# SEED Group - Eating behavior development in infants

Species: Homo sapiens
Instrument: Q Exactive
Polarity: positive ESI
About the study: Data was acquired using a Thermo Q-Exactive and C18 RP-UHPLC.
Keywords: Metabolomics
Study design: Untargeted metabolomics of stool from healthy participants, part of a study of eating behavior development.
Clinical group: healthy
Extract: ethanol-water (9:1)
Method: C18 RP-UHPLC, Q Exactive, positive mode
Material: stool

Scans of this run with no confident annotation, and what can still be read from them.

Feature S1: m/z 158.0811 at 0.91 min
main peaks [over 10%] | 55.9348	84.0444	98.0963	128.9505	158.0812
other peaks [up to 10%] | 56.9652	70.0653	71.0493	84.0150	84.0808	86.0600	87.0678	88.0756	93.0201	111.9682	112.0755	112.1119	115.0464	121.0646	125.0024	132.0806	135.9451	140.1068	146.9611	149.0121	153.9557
Ion C7H12NO3+, likely [M+H]+ of C7H11NO3; structure open. Confidence 0.80.
Peaks:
  70.0653 C4H8N+ (loss of C3H4O3)
  71.0493 C4H7O+ (loss of C3H5NO2)
  84.0444 C4H6NO+ (loss of C3H6O2)
  84.0808 C5H10N+ (loss of C2H2O3)
  86.0600 C4H8NO+ (loss of C3H4O2)
  88.0756 C4H10NO+ (loss of C3H2O2)
  112.0755 C6H10NO+ (loss of CH2O2)
  158.0812 C7H12NO3+ precursor

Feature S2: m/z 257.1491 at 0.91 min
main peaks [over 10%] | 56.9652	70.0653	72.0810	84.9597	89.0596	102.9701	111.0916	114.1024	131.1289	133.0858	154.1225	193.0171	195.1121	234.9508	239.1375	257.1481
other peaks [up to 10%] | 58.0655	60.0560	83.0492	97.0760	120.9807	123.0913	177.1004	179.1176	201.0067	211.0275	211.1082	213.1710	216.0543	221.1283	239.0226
Tentative composition C12H21N2O4+. Confidence 0.59.
Peaks:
  58.0655 C3H8N+
  70.0653 C4H8N+
  72.0810 C4H10N+
  83.0492 C5H7O+
  89.0596 C4H9O2+
  97.0760 C5H9N2+
  111.0916 C6H11N2+
  123.0913 C7H11N2+
  154.1225 C9H16NO+
  179.1176 C10H15N2O+ (loss of C2H6O3)
  195.1121 C10H15N2O2+ (loss of C2H6O2)
  211.1082 C10H15N2O3+ (loss of C2H6O)
  221.1283 C12H17N2O2+ (loss of 2 H2O)
  239.1375 C12H19N2O3+ (loss of H2O)
  257.1481 C12H21N2O4+ precursor

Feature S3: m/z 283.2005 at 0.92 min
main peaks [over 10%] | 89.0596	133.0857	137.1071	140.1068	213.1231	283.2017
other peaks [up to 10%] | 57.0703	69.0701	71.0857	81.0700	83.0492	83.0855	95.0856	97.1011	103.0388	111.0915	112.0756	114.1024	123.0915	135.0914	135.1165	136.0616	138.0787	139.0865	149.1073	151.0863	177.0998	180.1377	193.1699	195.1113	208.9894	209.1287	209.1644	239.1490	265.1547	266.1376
Tentative composition C15H27N2O3+. The call may need more than this one scan. Confidence 0.55.
Peaks:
  57.0703 C4H9+
  69.0701 C5H9+
  71.0857 C5H11+
  81.0700 C6H9+
  83.0492 C5H7O+
  83.0855 C6H11+
  95.0856 C7H11+
  97.1011 C7H13+
  103.0388 C4H7O3+
  111.0915 C6H11N2+
  112.0756 C6H10NO+
  123.0915 C7H11N2+
  135.1165 C10H15+
  137.1071 C8H13N2+
  138.0787 C7H10N2O+•
  139.0865 C7H11N2O+
  140.1068 C8H14NO+
  149.1073 C9H13N2+
  151.0863 C8H11N2O+
  180.1377 C11H18NO+
  193.1699 C12H21N2+ (loss of C3H6O3)
  209.1287 C11H17N2O2+ (loss of C4H10O)
  209.1644 C12H21N2O+ (loss of C3H6O2)
  213.1231 C10H17N2O3+ (loss of C5H10)
  283.2017 C15H27N2O3+ precursor

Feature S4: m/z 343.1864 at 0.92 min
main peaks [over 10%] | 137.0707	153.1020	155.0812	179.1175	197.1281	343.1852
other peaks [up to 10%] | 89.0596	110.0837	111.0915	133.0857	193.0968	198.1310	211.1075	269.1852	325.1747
Losses from the precursor: C6H10O4 to 197.1281. Ranked ion formulas (unconfirmed): C16H27N2O6+, score 0.52; C17H23N6O2+, score 0.10. Top candidate: [M+H]+ of C16H26N2O6. Assuming C16H27N2O6+: main product ions: 325.1747 C16H25N2O5+, 269.1852 C14H25N2O3+, 211.1075 C10H15N2O3+, 197.1281 C10H17N2O2+, 193.0968 C10H13N2O2+, 179.1175 C10H15N2O+, 155.0812 C7H11N2O2+, 153.1020 C8H13N2O+, 137.0707 C7H9N2O+, 111.0915 C6H11N2+, 89.0596 C4H9O2+.

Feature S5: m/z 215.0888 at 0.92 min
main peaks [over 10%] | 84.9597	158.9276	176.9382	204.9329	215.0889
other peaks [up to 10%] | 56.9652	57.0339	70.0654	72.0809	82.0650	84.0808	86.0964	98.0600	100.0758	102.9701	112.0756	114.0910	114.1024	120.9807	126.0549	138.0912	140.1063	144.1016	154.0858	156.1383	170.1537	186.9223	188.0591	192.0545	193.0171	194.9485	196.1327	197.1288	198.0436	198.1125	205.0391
Reads as inorganic or metal-containing ion. Confidence 0.80.

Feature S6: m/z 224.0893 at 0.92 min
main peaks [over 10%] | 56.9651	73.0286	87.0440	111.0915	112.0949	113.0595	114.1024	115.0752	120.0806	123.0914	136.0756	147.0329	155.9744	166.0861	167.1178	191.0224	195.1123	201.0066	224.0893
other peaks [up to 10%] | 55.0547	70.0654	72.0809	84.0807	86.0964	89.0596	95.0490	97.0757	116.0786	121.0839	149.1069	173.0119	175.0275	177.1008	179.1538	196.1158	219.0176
Small ions: 89.0596 C4H9O2+, 87.0440 C4H7O2+, 86.0964 C5H12N+, 84.0807 C5H10N+, 73.0286 C3H5O2+, 72.0809 C4H10N+, 70.0654 C4H8N+, 55.0547 C4H7+.

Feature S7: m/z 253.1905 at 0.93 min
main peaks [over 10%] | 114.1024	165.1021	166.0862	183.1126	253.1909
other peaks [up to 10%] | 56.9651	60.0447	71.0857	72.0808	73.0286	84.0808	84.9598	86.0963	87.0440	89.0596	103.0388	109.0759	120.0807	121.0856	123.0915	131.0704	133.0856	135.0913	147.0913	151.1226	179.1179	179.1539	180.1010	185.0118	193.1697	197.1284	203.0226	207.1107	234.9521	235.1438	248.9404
Losses from the precursor: C4H8 to 197.1284, C2H4O2 to 193.1697. Small ions: 151.1226 C9H15N2+, 135.0913 C8H11N2+, 123.0915 C7H11N2+, 120.0807 C8H10N+, 109.0759 C6H9N2+, 89.0596 C4H9O2+, 87.0440 C4H7O2+, 86.0963 C5H12N+, 84.0808 C5H10N+, 73.0286 C3H5O2+, 72.0808 C4H10N+, 71.0857 C5H11+, 60.0447 C2H6NO+. Possible markers: 120.0807 (phenylalanine immonium), 89.0596 (polyethylene glycol unit).

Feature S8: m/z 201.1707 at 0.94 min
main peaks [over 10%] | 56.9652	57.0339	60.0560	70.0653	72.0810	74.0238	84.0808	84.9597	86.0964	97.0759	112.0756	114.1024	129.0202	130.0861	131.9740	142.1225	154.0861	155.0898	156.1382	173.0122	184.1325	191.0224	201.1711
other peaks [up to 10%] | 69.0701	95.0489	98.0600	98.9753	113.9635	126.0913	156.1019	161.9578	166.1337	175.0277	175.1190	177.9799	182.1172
Ion C9H21N4O+, likely [M+H]+ of C9H20N4O; structure open.

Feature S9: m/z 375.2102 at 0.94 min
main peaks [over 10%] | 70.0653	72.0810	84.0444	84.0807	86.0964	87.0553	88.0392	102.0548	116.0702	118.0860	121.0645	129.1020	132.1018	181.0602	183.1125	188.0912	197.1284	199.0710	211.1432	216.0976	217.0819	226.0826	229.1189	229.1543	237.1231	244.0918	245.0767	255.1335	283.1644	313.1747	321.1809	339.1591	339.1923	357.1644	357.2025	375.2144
Losses from the precursor: C6H10O4 to 229.1543. Ranked ion formulas (unconfirmed): C17H31N2O7+, score 0.53. Top candidate: [M+H]+ of C17H30N2O7. Assuming C17H31N2O7+: main product ions: 357.2025 C17H29N2O6+, 339.1923 C17H27N2O5+, 321.1809 C17H25N2O4+, 313.1747 C15H25N2O5+, 283.1644 C14H23N2O4+, 255.1335 C12H19N2O4+, 245.0767 C9H13N2O6+, 229.1543 C11H21N2O3+, 229.1189 C10H17N2O4+, 217.0819 C8H13N2O5+, 211.1432 C11H19N2O2+, 199.0710 C8H11N2O4+, 197.1284 C10H17N2O2+, 188.0912 C8H14NO4+, 183.1125 C9H15N2O2+, 181.0602 C8H9N2O3+, 132.1018 C6H14NO2+, 129.1020 C6H13N2O+, 121.0645 C8H9O+, 118.0860 C5H12NO2+, 116.0702 C5H10NO2+, 102.0548 C4H8NO2+, 88.0392 C3H6NO2+, 87.0553 C3H7N2O+, 86.0964 C5H12N+, 84.0807 C5H10N+, 84.0444 C4H6NO+, 72.0810 C4H10N+, 70.0653 C4H8N+.

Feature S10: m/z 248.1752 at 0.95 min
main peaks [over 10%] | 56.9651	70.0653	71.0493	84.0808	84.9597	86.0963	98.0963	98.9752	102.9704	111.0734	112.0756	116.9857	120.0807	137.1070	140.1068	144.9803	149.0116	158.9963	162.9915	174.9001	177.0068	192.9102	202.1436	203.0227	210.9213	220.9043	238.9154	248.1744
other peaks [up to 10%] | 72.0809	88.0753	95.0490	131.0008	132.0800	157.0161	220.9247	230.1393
Small ions: 137.1070 C8H13N2+, 132.0800 C9H10N+, 120.0807 C8H10N+, 98.0963 C6H12N+, 88.0753 C4H10NO+, 86.0963 C5H12N+, 84.0808 C5H10N+, 72.0809 C4H10N+, 71.0493 C4H7O+, 70.0653 C4H8N+. Possible markers: 120.0807 (phenylalanine immonium), 86.0963 (leucine or isoleucine immonium), 84.0808 (lysine or pipecolate immonium).

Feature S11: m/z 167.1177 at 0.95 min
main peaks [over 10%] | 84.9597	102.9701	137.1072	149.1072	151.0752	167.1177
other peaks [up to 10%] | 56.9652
Tentative composition C9H15N2O+. Possibly formed in the source.

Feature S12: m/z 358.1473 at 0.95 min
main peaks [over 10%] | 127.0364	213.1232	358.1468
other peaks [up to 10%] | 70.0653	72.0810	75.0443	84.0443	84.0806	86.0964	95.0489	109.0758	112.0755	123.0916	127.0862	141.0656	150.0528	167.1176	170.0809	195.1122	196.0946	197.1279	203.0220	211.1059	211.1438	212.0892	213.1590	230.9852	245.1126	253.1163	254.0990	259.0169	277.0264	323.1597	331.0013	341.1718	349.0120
Ion C14H25NNaO8+, likely [M+Na]+ of C14H25NO8; structure open. This ion alone may not settle the call. Confidence 0.84.
Peaks:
  70.0653 C4H8N+
  72.0810 C4H10N+
  75.0443 C3H7O2+
  84.0443 C4H6NO+
  84.0806 C5H10N+
  86.0964 C5H12N+
  95.0489 C6H7O+
  112.0755 C6H10NO+
  127.0364 C4H8NaO3+
  150.0528 C6H9NNaO2+
  170.0809 C8H12NO3+
  196.0946 C8H15NNaO3+
  212.0892 C8H15NNaO4+
  254.0990 C10H17NNaO5+
  358.1468 C14H25NNaO8+ precursor

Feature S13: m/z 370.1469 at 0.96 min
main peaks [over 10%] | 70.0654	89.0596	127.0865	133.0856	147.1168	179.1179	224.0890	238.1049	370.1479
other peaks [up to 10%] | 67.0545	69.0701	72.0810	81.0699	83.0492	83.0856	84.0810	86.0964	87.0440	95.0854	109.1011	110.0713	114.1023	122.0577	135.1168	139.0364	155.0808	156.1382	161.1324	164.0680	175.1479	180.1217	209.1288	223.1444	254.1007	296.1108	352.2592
Tentative composition C15H25NNaO8+. This ion alone may not settle the call. Confidence 0.70.
Peaks:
  67.0545 C5H7+
  69.0701 C5H9+
  70.0654 C4H8N+
  72.0810 C4H10N+
  81.0699 C6H9+
  83.0492 C5H7O+
  83.0856 C6H11+
  84.0810 C5H10N+
  86.0964 C5H12N+
  87.0440 C4H7O2+
  89.0596 C4H9O2+
  95.0854 C7H11+
  109.1011 C8H13+
  122.0577 C5H9NNaO+
  135.1168 C10H15+
  139.0364 C5H8NaO3+
  147.1168 C11H15+
  156.1382 C9H18NO+
  161.1324 C12H17+
  164.0680 C7H11NNaO2+
  175.1479 C13H19+
  224.0890 C9H15NNaO4+
  238.1049 C10H17NNaO4+
  370.1479 C15H25NNaO8+ precursor

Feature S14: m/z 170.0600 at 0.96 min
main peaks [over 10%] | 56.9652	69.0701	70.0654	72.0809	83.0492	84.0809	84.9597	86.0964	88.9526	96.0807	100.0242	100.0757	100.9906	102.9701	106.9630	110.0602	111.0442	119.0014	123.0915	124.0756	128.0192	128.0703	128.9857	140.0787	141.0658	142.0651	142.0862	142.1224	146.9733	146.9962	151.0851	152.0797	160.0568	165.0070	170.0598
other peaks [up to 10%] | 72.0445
Tentative composition C11H8NO+. A better scan would help confirm this. Some main peaks are unassigned, so the spectrum may be mixed.

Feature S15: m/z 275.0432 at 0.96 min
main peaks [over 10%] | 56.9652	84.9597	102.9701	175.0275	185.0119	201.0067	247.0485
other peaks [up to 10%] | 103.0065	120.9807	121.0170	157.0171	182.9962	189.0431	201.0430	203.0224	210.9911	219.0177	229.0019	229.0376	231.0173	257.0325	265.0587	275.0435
Likely calcium adduct ion: CaC9H15O7+. Confidence 0.76.

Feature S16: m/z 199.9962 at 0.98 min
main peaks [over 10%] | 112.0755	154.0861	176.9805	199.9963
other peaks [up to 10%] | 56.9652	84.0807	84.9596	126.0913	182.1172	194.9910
Likely iron adduct ion: FeC2H9N4O2Na+. A better scan would help confirm this. Confidence 0.92.
